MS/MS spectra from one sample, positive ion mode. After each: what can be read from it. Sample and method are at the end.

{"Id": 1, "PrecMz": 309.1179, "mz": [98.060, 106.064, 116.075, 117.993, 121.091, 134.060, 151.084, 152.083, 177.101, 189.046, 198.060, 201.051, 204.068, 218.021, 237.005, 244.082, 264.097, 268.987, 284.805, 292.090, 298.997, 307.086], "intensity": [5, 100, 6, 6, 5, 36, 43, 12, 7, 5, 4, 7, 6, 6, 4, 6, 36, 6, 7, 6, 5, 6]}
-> Losses from the precursor: CH3NO to 264.097. By mass alone: 106.064 C7H8N+. Formula candidates: C13H17N4O5+ 0.16. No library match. Retention 1.9 min.

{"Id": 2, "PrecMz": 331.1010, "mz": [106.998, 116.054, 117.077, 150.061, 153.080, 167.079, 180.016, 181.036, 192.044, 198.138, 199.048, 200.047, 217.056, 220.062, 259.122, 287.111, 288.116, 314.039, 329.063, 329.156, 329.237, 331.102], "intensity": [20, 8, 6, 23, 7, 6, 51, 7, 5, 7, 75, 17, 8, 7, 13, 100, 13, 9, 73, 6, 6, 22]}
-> Losses from the precursor: CO2 to 287.111. No confident formula. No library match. Retention 2.0 min.

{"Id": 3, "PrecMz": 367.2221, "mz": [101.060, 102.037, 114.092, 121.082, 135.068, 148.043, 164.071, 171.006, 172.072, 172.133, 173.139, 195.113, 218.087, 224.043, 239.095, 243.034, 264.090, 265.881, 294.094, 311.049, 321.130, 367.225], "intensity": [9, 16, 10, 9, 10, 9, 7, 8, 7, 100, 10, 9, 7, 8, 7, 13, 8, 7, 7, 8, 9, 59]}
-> By mass alone: 172.133 C9H18NO2+. No confident formula. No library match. Retention 2.0 min.

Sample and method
Organism or sample type: Homo sapiens
Acquired on: maXis impact HD
This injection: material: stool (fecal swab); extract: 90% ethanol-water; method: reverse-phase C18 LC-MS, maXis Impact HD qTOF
Title: American Gut Phase 1 - Metabolomics
